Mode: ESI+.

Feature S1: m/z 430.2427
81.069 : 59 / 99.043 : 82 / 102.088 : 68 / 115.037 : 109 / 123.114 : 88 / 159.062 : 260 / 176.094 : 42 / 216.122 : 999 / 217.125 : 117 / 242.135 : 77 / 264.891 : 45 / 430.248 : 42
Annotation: Ion C21H36NO8+, likely [M+H]+ of C21H35NO8; structure open. A better scan would help confirm this. It comes off at 3.4 min.
Candidates for C21H35NO8 [M+H]+, with the chance of each: COC(=O)CCC(=O)OCCN1C(C)(C)CC(OC(=O)CCC(=O)OC)CC1(C)C 0.25; CC1(C)CC(OC(=O)CCCC(=O)O)CC(C)(C)N1CCOC(=O)CCCC(=O)O (in silico) 0.05; something else 0.70
Peaks: 81.069 C6H9+; 99.043 C5H7O2+; 176.094 C7H14NO4+; 216.122 C10H18NO4+; 430.248 precursor

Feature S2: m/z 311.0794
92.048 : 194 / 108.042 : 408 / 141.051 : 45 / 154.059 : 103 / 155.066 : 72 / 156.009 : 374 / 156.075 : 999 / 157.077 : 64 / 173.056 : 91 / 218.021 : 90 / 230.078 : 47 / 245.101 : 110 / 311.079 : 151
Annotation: Tentative composition C12H15N4O4S+. A better scan would help confirm this. It comes off at 3.9 min.

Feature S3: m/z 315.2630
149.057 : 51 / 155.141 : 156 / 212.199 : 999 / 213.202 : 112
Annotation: [M+H]+ of C17H34N2O3; best candidate, uncertain: 2-[3-(decanoylamino)propyl-dimethylazaniumyl]acetate, CCCCCCCCCC(=O)NCCC[N+](C)(C)CC(=O)[O-]. It comes off at 4.5 min.
Candidates for C17H34N2O3 [M+H]+, with the chance of each: 2-[3-(decanoylamino)propyl-dimethylazaniumyl]acetate, CCCCCCCCCC(=O)NCCC[N+](C)(C)CC(=O)[O-] 0.53; something else 0.47
Peaks: 212.199 C13H26NO+ (C4H9NO2 lost)

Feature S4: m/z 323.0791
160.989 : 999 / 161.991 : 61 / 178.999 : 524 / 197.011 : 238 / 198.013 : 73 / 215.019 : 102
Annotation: Reads as metal adduct ion. It comes off at 4.6 min.

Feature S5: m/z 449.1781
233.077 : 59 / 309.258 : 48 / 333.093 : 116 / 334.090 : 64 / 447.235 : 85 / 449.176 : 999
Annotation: Tentative composition C21H30NaO9+. A better scan would help confirm this. It comes off at 5.1 min.

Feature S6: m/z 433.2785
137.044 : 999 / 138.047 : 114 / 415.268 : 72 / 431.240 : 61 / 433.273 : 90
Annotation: Formula candidates: C26H41O3S+ (score 0.12, explains 88%). It comes off at 5.6 min.

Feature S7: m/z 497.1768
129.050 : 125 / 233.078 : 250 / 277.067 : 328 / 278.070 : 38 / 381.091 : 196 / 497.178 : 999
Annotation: Ion C25H30NaO9+, likely [M+Na]+ of C25H30O9; structure open. Class: Benzene and substituted derivatives. It comes off at 5.7 min.
Peaks: 233.078 C11H14NaO4+; 277.067 C12H14NaO6+; 381.091 C19H18NaO7+ (C6H12O2 lost); 497.178 precursor

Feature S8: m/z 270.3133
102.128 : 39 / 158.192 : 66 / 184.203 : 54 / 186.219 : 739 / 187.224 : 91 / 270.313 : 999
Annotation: The ion is C18H40N+. A better scan would help confirm this. It comes off at 6.0 min.

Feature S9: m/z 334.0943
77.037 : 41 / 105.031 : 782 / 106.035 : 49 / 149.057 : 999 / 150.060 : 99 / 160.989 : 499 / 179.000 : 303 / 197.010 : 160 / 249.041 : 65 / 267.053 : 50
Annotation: Formula candidates: C11H21NNaO7S+ (score 0.23, explains 90%). It comes off at 6.1 min.

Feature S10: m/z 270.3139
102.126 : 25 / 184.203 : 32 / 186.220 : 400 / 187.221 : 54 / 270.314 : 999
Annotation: The ion is C18H40N+. Class: Organonitrogen compounds. A better scan would help confirm this. It comes off at 6.2 min.
Peaks: 186.220 C12H28N+ (C6H12 lost); 270.314 precursor

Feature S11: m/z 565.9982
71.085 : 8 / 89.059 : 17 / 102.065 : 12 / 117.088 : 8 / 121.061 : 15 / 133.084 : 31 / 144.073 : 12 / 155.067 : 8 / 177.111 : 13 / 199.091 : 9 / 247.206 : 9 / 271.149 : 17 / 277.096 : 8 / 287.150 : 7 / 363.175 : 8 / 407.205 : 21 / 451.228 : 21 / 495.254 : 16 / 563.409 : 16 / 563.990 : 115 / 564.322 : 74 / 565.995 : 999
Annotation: Small ions: 89.059 C4H9O2+, 71.085 C5H11+. It comes off at 6.9 min.

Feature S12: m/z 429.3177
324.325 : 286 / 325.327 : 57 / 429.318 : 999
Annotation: Tentative composition C24H45O6+. A better scan would help confirm this. It comes off at 7.1 min.

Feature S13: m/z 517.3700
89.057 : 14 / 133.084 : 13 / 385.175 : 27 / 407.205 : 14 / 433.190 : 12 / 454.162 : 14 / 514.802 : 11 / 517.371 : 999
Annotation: Tentative composition C26H54NaO8+. A better scan would help confirm this. It comes off at 7.1 min.

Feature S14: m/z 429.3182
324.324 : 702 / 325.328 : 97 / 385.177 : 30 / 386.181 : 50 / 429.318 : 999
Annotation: Tentative composition C24H45O6+. A better scan would help confirm this. It comes off at 7.1 min.

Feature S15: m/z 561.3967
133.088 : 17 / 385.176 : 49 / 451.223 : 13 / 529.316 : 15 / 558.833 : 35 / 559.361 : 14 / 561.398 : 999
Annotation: Tentative composition C28H58NaO9+. A better scan would help confirm this. It comes off at 7.1 min.

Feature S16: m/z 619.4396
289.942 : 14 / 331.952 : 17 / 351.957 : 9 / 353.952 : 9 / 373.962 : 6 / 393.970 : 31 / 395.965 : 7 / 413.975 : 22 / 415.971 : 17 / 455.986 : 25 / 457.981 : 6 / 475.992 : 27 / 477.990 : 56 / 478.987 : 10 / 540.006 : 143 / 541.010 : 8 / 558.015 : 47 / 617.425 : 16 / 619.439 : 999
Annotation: The ion is C31H64NaO10+. This ion alone may not settle the call. It comes off at 7.2 min.

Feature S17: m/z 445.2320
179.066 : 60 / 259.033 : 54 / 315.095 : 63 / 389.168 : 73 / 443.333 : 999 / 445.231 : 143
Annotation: Tentative composition C20H39NaO7P+. Some main peaks are unassigned, so the spectrum may be mixed. It comes off at 7.5 min.

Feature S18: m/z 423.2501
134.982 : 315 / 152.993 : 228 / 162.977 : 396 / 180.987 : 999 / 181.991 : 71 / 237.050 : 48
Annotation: Tentative composition C20H40O7P+. This ion alone may not settle the call. Some main peaks are unassigned, so the spectrum may be mixed. It comes off at 7.5 min.

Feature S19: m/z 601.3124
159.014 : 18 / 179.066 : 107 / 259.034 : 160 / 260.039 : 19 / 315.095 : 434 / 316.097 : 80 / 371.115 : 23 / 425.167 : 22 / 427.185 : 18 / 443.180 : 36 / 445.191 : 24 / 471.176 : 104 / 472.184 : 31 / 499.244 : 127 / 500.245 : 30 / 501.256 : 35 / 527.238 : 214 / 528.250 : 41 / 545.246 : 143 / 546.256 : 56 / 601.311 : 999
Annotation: Ion C28H51NaO10P+, likely [M+Na]+ of C28H51O10P; structure open. It comes off at 8.3 min.
Peaks: 425.167 C19H31NaO7P+ (C9H20O3 lost); 427.185 C19H33NaO7P+ (C9H18O3 lost); 443.180 C19H33NaO8P+ (C9H18O2 lost); 471.176 C20H33NaO9P+ (C8H18O lost); 527.238 C24H41NaO9P+ (C4H10O lost); 545.246 C24H43NaO10P+ (C4H8 lost); 601.311 precursor

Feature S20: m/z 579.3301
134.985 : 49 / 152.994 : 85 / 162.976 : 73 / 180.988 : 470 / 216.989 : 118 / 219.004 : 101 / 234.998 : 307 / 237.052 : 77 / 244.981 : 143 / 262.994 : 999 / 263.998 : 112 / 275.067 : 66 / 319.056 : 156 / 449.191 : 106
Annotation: Ion C28H52O10P+, likely [M+H]+ of C28H51O10P; structure open. A better scan would help confirm this. It comes off at 8.3 min.
Candidates for C28H51O10P [M+H]+, with the chance of each: CCCCOC(=O)CC(C(=O)OCCCC)P(=O)(OCCCC)C(CC(=O)OCCCC)C(=O)OCCCC (in silico) 0.13; something else 0.87
Peaks: 134.985 C3H4O4P+; 152.994 C3H6O5P+; 180.988 C4H6O6P+; 216.989 C7H6O6P+; 219.004 C7H8O6P+; 234.998 C7H8O7P+; 262.994 C8H8O8P+; 449.191 C20H34O9P+ (C8H18O lost)

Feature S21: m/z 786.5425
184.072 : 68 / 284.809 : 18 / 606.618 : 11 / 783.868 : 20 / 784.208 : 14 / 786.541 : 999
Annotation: Tentative composition C44H78NNaO7P+. This ion alone may not settle the call. It comes off at 9.6 min.

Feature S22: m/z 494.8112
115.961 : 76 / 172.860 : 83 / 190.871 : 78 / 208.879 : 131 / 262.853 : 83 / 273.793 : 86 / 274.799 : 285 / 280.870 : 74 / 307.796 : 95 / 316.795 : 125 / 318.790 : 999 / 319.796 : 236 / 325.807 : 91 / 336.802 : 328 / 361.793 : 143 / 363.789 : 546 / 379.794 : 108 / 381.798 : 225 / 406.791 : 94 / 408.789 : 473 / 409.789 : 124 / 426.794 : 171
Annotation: Reads as inorganic or metal-containing ion. It comes off at 10.7 min.

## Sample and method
Sample origin: Homo sapiens
Instrument: maXis
Preparation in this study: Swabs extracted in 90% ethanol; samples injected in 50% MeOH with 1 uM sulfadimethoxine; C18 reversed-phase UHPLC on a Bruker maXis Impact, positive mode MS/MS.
Treatment: before probiotic supplement
Material: vaginal swab
Method: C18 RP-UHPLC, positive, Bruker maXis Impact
Clinical group: pregnant
Study: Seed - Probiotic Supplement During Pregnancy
